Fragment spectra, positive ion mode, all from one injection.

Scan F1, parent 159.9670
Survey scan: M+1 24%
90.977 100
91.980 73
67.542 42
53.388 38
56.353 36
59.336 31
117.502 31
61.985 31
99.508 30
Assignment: Reads as inorganic or metal-containing ion. A better scan would help confirm this. It comes off at 8.5 min. Energy setting: 50.

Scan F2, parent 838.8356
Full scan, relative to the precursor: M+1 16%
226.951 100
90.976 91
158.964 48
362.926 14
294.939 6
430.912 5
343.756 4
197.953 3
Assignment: Reads as salt cluster ion (C12H12O24Na13+). A better scan would help confirm this. It comes off at 8.5 min. Energy setting: 50.

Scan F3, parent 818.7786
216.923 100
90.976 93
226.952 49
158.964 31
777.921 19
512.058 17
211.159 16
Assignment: Reads as salt cluster ion (C10H10O20Cl2Na13+). It comes off at 8.5 min. Energy setting: 50.

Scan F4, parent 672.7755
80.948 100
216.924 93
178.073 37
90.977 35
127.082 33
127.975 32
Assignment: Reads as inorganic or metal-containing ion. It comes off at 8.5 min. Energy setting: 50.

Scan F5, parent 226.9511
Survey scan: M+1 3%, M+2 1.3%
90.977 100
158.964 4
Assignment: Reads as salt cluster ion (C3H3O6Na4+). It comes off at 8.5 min. Energy setting: 50.

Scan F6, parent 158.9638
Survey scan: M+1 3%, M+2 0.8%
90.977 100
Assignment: Reads as inorganic or metal-containing ion. It comes off at 8.5 min. Energy setting: 50.

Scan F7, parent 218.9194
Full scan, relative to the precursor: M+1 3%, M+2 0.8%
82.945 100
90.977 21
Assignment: Tentative composition C3HCl2F3NaO2+. It comes off at 8.5 min. Energy setting: 50.
Possible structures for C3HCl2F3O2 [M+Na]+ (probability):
- dichloromethyl 2,2,2-trifluoroacetate, O=C(OC(Cl)Cl)C(F)(F)F 0.36
- something else 0.64
Assigned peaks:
- 82.945 = CHCl2+

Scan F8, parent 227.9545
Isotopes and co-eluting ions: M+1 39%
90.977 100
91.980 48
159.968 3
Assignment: Reads as inorganic or metal-containing ion. It comes off at 8.5 min. Energy setting: 50.

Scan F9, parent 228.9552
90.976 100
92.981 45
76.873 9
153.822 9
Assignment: Reads as inorganic or metal-containing ion. It comes off at 8.5 min. Energy setting: 50.

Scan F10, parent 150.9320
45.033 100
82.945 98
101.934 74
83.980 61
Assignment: Reads as inorganic or metal-containing ion. It comes off at 8.5 min. Energy setting: 50.

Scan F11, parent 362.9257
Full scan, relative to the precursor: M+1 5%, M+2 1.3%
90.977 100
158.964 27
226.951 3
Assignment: Reads as salt cluster ion (C5H5O10Na6+). It comes off at 8.6 min. Energy setting: 50.

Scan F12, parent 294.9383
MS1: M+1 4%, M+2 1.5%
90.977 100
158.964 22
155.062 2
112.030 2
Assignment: Reads as inorganic or metal-containing ion. It comes off at 8.6 min. Energy setting: 50.

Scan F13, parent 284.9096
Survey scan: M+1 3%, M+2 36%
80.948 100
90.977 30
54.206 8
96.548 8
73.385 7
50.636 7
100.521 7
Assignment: Reads as salt cluster ion (C3H3O6ClNa5+). It comes off at 8.6 min. Energy setting: 50.

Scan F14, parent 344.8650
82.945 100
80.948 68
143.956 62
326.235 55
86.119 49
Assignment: Reads as inorganic or metal-containing ion. It comes off at 8.6 min. Energy setting: 50.

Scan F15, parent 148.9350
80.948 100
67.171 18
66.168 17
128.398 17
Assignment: Reads as salt cluster ion (CHO2ClNa3+). A better scan would help confirm this. It comes off at 8.6 min. Energy setting: 50.

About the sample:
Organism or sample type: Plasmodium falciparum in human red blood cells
MS platform: Thermo Orbitrap Exploris 240
Sample: material: red blood cells; dose: 41 µM; strain: PfD7-GFP; time: 8 h; health: infected; chromatography: HILIC; Atlantis Premier BEH Z-HILIC (100 x 2.1mm, 1.7um)
Study: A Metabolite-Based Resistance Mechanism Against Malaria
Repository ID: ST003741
